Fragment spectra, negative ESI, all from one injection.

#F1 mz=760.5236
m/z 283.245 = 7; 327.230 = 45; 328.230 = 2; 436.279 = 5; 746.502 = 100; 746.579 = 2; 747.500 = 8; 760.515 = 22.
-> Best ion formula, uncertain: C44H75NO7P-. This scan alone may not settle the call. Some main peaks are unassigned, so the spectrum may be mixed. It comes off at 141 s.

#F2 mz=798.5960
m/z 255.229 = 10; 255.247 = 3; 281.245 = 17; 282.250 = 3; 283.266 = 6 C18H35O2-; 303.230 = 31 C20H31O2-; 305.247 = 4 C20H33O2-; 309.272 = 3; 480.301 = 7; 480.320 = 3; 716.503 = 6; 716.530 = 7 C39H75NO8P- (C6H10 lost); 724.510 = 4; 746.479 = 3; 746.513 = 6; 760.511 = 4; 760.534 = 3; 766.544 = 100; 767.537 = 8; 798.590 = 26.
-> Best ion formula, uncertain: C45H85NO8P-. This scan alone may not settle the call. It comes off at 141 s.
Ranked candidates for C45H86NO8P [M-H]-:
  CCCCCCC=CCCCCCCCCCCCC(=O)OC(COC(=O)CCCCCCCCCC=CCCCCCC)COP(=O)(O)OCCN(C)C (8%)
  CCCCCCC=CCCCCCCCCCCCC(=O)OC(COC(=O)CCCCCCCC=CCCCCCCCC)COP(=O)(O)OCCN(C)C (6%)
  Pe-nme2(20:1(11Z)/18:1(11Z)), CCCCCCC=CCCCCCCCCCC(=O)OC(COC(=O)CCCCCCCCCC=CCCCCCCCC)COP(=O)(O)OCCN(C)C (3%)
  CCCCCCC=CCCCCCCCCCC(=O)OCC(COP(=O)(O)OCCN(C)C)OC(=O)CCCCCCCCCC=CCCCCCCCC (3%)
  CCCCCCCCCCCC=CCCCCC(=O)OC(COC=CCCCCCCCCCCCC)COP(=O)(O)OCCNC(=O)CCCCCCC (3%)
  none of these (77%)

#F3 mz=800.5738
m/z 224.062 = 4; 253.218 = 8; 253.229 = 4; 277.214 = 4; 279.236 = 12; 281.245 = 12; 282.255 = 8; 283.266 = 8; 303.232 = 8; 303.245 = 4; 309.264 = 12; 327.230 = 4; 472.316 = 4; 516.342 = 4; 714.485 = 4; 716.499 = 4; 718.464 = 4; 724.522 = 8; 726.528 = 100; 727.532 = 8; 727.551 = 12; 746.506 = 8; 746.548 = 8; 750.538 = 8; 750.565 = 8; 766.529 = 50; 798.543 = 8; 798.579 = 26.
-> Best ion formula, uncertain: C44H83NO9P-. This scan alone may not settle the call. It comes off at 141 s.

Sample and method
Species: Homo sapiens
MS platform: ABI Sciex 6600 TripleTOF
Study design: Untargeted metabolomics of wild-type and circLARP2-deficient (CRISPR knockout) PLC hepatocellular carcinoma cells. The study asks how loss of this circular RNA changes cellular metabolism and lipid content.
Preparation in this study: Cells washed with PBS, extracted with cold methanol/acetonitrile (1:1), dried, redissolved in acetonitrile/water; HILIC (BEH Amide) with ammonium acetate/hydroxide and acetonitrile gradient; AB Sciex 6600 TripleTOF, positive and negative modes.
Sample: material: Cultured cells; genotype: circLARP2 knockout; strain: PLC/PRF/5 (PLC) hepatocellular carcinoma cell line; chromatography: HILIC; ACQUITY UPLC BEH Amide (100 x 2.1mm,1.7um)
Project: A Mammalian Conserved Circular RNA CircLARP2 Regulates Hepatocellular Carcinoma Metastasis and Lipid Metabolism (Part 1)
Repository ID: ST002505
